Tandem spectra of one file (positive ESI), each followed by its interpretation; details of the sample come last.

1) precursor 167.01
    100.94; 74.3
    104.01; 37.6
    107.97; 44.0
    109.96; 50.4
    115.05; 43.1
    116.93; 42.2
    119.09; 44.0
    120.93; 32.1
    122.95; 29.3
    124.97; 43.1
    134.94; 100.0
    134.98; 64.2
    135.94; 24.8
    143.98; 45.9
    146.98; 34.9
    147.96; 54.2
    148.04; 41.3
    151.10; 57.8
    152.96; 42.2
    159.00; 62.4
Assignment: Reads as inorganic or metal-containing ion. (p = 0.65). Retention 2.0 min.

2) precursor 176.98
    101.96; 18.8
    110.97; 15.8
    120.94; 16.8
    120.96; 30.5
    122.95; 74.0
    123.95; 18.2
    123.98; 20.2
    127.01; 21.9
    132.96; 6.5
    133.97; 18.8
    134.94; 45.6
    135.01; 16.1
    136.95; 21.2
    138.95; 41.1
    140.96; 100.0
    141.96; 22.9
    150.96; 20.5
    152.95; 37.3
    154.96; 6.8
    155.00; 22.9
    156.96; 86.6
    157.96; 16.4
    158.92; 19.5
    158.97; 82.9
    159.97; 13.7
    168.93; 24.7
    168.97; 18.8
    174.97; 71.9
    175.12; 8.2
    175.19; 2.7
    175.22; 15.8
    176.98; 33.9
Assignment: Reads as inorganic or metal-containing ion. (p = 0.80). Retention 2.1 min.

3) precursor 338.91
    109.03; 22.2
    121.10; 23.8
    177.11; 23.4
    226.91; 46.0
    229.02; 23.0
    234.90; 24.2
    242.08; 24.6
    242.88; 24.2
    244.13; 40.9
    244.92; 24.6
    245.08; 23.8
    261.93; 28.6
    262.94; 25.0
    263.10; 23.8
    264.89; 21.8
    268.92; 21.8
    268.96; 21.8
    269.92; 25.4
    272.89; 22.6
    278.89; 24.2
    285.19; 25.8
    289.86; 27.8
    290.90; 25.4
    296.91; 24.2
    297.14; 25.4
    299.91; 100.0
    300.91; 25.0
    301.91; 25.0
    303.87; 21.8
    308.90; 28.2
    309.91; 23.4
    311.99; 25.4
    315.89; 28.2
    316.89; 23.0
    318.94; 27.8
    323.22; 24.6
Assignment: Reads as inorganic or metal-containing ion. (p = 0.65). Retention 2.1 min.

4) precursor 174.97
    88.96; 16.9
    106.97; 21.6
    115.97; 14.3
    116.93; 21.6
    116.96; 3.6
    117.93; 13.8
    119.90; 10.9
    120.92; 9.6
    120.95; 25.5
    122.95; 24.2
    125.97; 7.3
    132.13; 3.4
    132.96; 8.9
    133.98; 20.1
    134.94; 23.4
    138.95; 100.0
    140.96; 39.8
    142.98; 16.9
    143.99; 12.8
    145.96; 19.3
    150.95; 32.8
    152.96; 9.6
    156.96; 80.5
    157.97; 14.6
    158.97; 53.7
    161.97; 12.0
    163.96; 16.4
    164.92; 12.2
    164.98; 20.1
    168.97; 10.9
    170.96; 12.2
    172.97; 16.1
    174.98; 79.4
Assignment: Reads as inorganic or metal-containing ion. (p = 0.65). Retention 2.1 min.

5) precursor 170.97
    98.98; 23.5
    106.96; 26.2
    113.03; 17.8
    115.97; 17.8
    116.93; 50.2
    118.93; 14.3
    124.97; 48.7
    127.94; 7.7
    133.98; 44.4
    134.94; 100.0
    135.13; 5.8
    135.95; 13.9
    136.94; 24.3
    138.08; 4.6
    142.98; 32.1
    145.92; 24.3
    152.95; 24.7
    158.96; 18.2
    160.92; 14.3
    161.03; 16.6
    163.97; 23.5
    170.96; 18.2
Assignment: Reads as inorganic or metal-containing ion. (p = 0.80). Retention 2.1 min.

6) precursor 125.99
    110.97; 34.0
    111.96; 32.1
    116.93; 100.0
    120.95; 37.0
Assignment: Reads as inorganic or metal-containing ion. (p = 0.65). Retention 2.1 min.

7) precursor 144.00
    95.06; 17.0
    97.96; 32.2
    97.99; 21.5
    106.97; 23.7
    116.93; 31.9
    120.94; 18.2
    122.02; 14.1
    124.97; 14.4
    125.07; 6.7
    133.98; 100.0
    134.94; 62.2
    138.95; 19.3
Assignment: Reads as inorganic or metal-containing ion. (p = 0.80). Retention 2.1 min.

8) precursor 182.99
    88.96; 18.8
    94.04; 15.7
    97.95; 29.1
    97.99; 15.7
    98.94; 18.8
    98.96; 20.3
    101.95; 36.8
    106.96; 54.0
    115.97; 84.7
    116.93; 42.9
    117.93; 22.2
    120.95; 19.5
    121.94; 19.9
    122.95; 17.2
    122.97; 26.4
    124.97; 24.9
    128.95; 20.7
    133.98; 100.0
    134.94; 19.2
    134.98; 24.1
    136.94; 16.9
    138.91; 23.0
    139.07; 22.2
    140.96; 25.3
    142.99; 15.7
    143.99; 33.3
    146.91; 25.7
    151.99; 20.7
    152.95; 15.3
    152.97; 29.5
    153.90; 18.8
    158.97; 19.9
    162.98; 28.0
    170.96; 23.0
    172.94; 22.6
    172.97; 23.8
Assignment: Reads as inorganic or metal-containing ion. (p = 0.65). Retention 2.1 min.

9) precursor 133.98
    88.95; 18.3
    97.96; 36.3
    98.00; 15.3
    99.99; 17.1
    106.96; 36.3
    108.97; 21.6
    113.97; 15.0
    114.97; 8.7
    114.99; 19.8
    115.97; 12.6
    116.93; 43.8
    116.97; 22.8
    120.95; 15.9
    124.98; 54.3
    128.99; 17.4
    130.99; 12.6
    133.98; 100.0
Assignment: Reads as inorganic or metal-containing ion. (p = 0.65). Retention 2.2 min.

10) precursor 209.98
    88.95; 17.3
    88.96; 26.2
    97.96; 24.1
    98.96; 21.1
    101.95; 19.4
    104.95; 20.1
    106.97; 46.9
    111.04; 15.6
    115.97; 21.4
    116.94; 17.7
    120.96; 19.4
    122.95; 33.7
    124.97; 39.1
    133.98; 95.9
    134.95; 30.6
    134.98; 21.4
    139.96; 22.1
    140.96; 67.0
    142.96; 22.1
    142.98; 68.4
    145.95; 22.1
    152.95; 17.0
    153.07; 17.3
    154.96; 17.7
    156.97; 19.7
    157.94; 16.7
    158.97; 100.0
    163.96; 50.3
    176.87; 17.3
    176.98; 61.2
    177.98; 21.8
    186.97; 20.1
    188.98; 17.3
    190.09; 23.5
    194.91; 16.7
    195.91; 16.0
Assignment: Reads as inorganic or metal-containing ion. (p = 0.65). Retention 2.2 min.

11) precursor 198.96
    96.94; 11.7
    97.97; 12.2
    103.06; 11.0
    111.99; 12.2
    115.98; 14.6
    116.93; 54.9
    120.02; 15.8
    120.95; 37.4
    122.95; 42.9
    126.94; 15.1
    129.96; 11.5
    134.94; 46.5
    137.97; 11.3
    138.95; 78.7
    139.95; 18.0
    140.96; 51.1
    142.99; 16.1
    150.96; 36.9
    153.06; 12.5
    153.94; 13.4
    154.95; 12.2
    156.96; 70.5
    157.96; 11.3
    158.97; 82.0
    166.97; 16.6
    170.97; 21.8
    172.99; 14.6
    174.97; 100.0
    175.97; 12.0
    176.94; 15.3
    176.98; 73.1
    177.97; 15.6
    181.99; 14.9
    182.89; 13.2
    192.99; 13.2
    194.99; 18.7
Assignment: Reads as inorganic or metal-containing ion. (p = 0.80). Retention 2.2 min.

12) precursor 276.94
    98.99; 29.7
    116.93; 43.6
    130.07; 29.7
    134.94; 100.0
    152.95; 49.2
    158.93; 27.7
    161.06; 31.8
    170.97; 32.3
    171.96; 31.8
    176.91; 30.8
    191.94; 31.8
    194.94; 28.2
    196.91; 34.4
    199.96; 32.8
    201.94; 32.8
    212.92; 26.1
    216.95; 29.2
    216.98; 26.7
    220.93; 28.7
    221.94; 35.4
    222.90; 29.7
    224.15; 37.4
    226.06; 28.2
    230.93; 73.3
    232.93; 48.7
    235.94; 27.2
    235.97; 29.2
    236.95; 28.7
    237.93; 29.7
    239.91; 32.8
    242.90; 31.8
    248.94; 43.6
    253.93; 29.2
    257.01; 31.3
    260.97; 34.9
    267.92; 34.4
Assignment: Reads as inorganic or metal-containing ion. (p = 0.65). Retention 2.2 min.

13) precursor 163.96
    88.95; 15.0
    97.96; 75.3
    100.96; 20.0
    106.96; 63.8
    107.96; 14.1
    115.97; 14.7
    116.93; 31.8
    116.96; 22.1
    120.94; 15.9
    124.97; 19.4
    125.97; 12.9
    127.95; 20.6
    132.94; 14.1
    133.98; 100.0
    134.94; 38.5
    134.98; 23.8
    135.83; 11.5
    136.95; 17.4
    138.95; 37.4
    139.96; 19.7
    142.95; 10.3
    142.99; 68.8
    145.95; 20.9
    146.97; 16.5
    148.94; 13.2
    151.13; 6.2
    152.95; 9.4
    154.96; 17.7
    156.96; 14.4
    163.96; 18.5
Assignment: Reads as inorganic or metal-containing ion. (p = 0.80). Retention 2.3 min.

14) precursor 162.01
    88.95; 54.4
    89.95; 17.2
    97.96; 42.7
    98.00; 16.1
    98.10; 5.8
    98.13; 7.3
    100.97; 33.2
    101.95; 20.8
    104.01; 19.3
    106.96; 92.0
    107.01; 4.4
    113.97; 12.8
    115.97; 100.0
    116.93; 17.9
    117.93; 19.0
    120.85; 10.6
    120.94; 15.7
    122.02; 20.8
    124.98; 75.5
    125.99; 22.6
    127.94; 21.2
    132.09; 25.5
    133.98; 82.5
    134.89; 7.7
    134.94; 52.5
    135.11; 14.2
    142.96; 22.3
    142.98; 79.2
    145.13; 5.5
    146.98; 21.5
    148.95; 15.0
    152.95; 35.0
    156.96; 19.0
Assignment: Reads as inorganic or metal-containing ion. (p = 0.80). Retention 2.3 min.

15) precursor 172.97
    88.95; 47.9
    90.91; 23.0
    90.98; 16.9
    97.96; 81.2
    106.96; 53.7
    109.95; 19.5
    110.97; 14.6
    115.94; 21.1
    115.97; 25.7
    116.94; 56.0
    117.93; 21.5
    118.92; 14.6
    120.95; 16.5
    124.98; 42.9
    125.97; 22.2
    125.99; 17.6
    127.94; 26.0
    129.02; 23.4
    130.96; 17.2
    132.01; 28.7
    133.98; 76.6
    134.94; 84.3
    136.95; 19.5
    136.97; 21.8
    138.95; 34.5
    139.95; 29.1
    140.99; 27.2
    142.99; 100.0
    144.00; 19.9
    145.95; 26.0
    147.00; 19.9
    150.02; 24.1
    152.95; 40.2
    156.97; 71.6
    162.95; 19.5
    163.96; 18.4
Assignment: Reads as inorganic or metal-containing ion. (p = 0.65). Retention 2.3 min.

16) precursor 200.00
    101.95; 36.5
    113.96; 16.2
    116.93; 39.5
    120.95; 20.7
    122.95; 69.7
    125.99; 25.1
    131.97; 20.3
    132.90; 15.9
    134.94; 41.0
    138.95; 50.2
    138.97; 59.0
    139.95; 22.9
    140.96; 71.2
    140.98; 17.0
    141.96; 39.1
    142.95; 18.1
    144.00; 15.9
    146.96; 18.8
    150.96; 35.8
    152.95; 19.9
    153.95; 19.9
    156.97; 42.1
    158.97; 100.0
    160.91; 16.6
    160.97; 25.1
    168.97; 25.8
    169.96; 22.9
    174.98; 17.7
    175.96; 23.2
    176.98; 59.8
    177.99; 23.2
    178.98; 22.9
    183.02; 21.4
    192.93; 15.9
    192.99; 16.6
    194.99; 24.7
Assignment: Reads as inorganic or metal-containing ion. (p = 0.65). Retention 2.4 min.

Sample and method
Organism or sample type: Homo sapiens
Instrument: maXis
Sample metadata: material: sputum; extract: ethyl acetate then methanol; clinical group: cystic fibrosis; method: Bruker maXis qTOF, positive mode, LC-MS/MS
Title: CF Sputum Samples Exacerbation Longitudinal
